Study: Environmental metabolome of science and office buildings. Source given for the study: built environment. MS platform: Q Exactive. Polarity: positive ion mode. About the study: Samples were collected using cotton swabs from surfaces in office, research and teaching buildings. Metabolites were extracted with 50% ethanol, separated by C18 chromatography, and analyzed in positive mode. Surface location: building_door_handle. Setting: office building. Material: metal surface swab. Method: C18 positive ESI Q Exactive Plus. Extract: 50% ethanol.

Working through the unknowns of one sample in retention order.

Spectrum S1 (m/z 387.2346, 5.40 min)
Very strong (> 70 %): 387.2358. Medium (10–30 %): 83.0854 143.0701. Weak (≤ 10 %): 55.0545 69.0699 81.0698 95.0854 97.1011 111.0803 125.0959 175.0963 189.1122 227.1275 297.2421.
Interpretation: Ion formula probably C20H35O7+.
Peaks: m/z 387.2358 C20H35O7+ (precursor); m/z 297.2421 C18H33O3+ (loss of C2H2O4); m/z 227.1275 C12H19O4+; m/z 189.1122 C9H17O4+; m/z 175.0963 C8H15O4+; m/z 143.0701 C7H11O3+; m/z 125.0959 C8H13O+; m/z 111.0803 C7H11O+; m/z 97.1011 C7H13+; m/z 95.0854 C7H11+; m/z 83.0854 C6H11+; m/z 81.0698 C6H9+; m/z 69.0699 C5H9+; m/z 55.0545 C4H7+

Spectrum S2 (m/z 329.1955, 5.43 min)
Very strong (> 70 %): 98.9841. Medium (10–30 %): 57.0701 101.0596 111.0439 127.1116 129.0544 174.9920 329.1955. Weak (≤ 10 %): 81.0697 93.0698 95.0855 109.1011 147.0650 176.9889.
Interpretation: Composition C17H29O6+; not identified further. This scan alone may not settle the call. Much of the strong signal is not assigned to this ion.

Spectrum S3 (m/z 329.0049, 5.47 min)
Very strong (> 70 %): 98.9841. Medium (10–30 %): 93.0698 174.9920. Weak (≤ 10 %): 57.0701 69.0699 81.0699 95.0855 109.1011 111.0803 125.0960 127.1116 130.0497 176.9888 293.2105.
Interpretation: Small ions: 127.1116 C8H15O+, 109.1011 C8H13+, 95.0855 C7H11+, 93.0698 C7H9+, 81.0699 C6H9+, 57.0701 C4H9+.

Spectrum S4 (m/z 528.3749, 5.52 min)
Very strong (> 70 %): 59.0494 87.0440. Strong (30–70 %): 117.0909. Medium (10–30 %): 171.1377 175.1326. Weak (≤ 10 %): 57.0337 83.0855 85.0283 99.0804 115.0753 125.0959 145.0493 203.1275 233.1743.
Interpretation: C25H54NO10+; most likely C25H50O10 as [M+NH4]+. No structure assigned.
Peaks: m/z 233.1743 C12H25O4+; m/z 175.1326 C9H19O3+; m/z 171.1377 C10H19O2+; m/z 145.0493 C6H9O4+; m/z 125.0959 C8H13O+; m/z 117.0909 C6H13O2+; m/z 115.0753 C6H11O2+; m/z 87.0440 C4H7O2+; m/z 85.0283 C4H5O2+; m/z 59.0494 C3H7O+; m/z 57.0337 C3H5O+

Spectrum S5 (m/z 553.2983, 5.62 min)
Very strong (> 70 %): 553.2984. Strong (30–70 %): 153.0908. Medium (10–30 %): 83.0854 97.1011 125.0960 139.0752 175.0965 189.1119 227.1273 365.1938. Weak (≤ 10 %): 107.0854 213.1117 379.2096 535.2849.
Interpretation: Ion formula probably C29H45O10+. This ion alone may not settle the call.
Peaks: m/z 553.2984 C29H45O10+ (precursor); m/z 227.1273 C12H19O4+; m/z 213.1117 C11H17O4+; m/z 189.1119 C9H17O4+; m/z 175.0965 C8H15O4+; m/z 153.0908 C9H13O2+; m/z 139.0752 C8H11O2+; m/z 125.0960 C8H13O+; m/z 107.0854 C8H11+; m/z 97.1011 C7H13+; m/z 83.0854 C6H11+

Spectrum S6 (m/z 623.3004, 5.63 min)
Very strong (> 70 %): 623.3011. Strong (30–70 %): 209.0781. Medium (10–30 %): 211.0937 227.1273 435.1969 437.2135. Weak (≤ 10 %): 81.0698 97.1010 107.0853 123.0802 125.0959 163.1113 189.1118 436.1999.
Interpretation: Ion formula probably C30H48NaO12+.
Peaks: m/z 623.3011 C30H48NaO12+ (precursor); m/z 437.2135 C21H34NaO8+; m/z 227.1273 C12H19O4+; m/z 211.0937 C9H16NaO4+; m/z 209.0781 C9H14NaO4+; m/z 189.1118 C9H17O4+; m/z 163.1113 C11H15O+; m/z 125.0959 C8H13O+; m/z 123.0802 C8H11O+; m/z 107.0853 C8H11+; m/z 97.1010 C7H13+; m/z 81.0698 C6H9+

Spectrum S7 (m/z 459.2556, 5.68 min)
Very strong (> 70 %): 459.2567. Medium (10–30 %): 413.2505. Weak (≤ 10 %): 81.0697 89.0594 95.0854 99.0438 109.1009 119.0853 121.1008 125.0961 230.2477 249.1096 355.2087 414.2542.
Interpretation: Neutral losses: CH2O2 to 413.2505. Small ions: 125.0961 C8H13O+, 121.1008 C9H13+, 119.0853 C9H11+, 109.1009 C8H13+, 99.0438 C5H7O2+, 95.0854 C7H11+, 89.0594 C4H9O2+, 81.0697 C6H9+. Ranked ion formulas (unconfirmed): C21H40NaO9+ (score 0.23, explains 88%).

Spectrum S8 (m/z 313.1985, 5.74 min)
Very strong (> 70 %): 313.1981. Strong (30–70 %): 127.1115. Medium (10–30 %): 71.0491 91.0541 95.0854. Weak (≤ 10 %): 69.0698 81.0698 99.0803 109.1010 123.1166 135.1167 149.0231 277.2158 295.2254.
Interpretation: Small ions: 135.1167 C10H15+, 127.1115 C8H15O+, 123.1166 C9H15+, 109.1010 C8H13+, 99.0803 C6H11O+, 95.0854 C7H11+, 91.0541 C7H7+, 81.0698 C6H9+, 71.0491 C4H7O+, 69.0698 C5H9+.

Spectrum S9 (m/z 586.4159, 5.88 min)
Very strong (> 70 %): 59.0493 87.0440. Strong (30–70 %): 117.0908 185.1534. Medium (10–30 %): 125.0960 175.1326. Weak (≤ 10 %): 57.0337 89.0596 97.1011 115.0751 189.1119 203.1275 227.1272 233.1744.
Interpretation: C28H60NO11+; most likely C28H56O11 as [M+NH4]+. No structure assigned.
Peaks: m/z 233.1744 C12H25O4+; m/z 227.1272 C12H19O4+; m/z 189.1119 C9H17O4+; m/z 185.1534 C11H21O2+; m/z 175.1326 C9H19O3+; m/z 125.0960 C8H13O+; m/z 117.0908 C6H13O2+; m/z 115.0751 C6H11O2+; m/z 97.1011 C7H13+; m/z 89.0596 C4H9O2+; m/z 87.0440 C4H7O2+; m/z 59.0493 C3H7O+; m/z 57.0337 C3H5O+

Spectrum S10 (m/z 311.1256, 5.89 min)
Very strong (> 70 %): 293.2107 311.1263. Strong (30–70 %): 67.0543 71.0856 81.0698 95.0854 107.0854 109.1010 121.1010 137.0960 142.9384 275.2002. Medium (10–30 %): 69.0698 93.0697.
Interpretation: Small ions: 137.0960 C9H13O+, 121.1010 C9H13+, 109.1010 C8H13+, 107.0854 C8H11+, 95.0854 C7H11+, 93.0697 C7H9+, 81.0698 C6H9+, 71.0856 C5H11+, 69.0698 C5H9+, 67.0543 C5H7+.

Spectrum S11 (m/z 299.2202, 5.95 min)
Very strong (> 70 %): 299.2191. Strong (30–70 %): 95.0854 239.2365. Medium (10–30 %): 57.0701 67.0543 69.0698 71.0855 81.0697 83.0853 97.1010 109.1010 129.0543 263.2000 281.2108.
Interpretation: Neutral losses: H2O to 281.2108, 2 H2O to 263.2000. Small ions: 129.0543 C6H9O3+, 109.1010 C8H13+, 97.1010 C7H13+, 95.0854 C7H11+, 83.0853 C6H11+, 81.0697 C6H9+, 71.0855 C5H11+, 69.0698 C5H9+, 67.0543 C5H7+, 57.0701 C4H9+.

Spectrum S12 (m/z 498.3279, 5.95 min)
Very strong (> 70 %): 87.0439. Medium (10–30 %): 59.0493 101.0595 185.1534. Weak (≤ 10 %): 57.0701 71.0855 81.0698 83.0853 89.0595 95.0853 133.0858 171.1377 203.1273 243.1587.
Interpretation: C23H48NO10+; most likely C23H44O10 as [M+NH4]+. No structure assigned. This scan alone may not settle the call.
Chance of each structure for C23H44O10 [M+NH4]+: CC(COC(C)COC(C)COC(C)COC(C)COC(C)COC(C)COC=O)OC=O (in silico), p=0.12; other, p=0.88
Peaks: m/z 243.1587 C13H23O4+; m/z 203.1273 C10H19O4+; m/z 185.1534 C11H21O2+; m/z 171.1377 C10H19O2+; m/z 133.0858 C6H13O3+; m/z 101.0595 C5H9O2+; m/z 95.0853 C7H11+; m/z 89.0595 C4H9O2+; m/z 87.0439 C4H7O2+; m/z 83.0853 C6H11+; m/z 81.0698 C6H9+; m/z 71.0855 C5H11+; m/z 59.0493 C3H7O+; m/z 57.0701 C4H9+

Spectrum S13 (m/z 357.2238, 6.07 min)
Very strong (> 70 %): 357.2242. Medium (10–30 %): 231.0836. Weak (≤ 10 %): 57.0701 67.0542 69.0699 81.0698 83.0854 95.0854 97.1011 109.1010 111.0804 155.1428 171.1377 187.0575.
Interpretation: Small ions: 171.1377 C10H19O2+, 155.1428 C10H19O+, 111.0804 C7H11O+, 109.1010 C8H13+, 97.1011 C7H13+, 95.0854 C7H11+, 83.0854 C6H11+, 81.0698 C6H9+, 69.0699 C5H9+, 67.0542 C5H7+, 57.0701 C4H9+.

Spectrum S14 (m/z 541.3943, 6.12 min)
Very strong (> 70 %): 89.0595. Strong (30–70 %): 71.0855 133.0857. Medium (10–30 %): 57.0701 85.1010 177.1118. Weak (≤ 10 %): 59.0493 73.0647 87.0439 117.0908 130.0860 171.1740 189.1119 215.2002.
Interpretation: Tentatively CCCCCCCCCOCCOCCOCCOCCOCCOCCOCCOCCOCCO or a related isomer (C27H56O10, [M+H]+). Class: Organooxygen compounds.
Chance of each structure for C27H56O10 [M+H]+: CCCCCCCCCOCCOCCOCCOCCOCCOCCOCCOCCOCCO, p=0.41; other, p=0.59
Peaks: m/z 215.2002 C13H27O2+; m/z 177.1118 C8H17O4+; m/z 133.0857 C6H13O3+; m/z 117.0908 C6H13O2+; m/z 89.0595 C4H9O2+; m/z 87.0439 C4H7O2+; m/z 85.1010 C6H13+; m/z 73.0647 C4H9O+; m/z 71.0855 C5H11+; m/z 57.0701 C4H9+

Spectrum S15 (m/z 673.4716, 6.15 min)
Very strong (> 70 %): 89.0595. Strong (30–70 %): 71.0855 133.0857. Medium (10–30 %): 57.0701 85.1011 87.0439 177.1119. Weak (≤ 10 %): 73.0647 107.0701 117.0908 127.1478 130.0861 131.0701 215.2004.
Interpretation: Tentatively CCCCCCCCCOCCOCCOCCOCCOCCOCCOCCOCCOCCOCCOCCOCCO or a related isomer (C33H68O13, [M+H]+).
Chance of each structure for C33H68O13 [M+H]+: CCCCCCCCCOCCOCCOCCOCCOCCOCCOCCOCCOCCOCCOCCOCCO, p=0.41; other, p=0.59
Peaks: m/z 215.2004 C13H27O2+; m/z 177.1119 C8H17O4+; m/z 133.0857 C6H13O3+; m/z 117.0908 C6H13O2+; m/z 89.0595 C4H9O2+; m/z 87.0439 C4H7O2+; m/z 85.1011 C6H13+; m/z 73.0647 C4H9O+; m/z 71.0855 C5H11+; m/z 57.0701 C4H9+
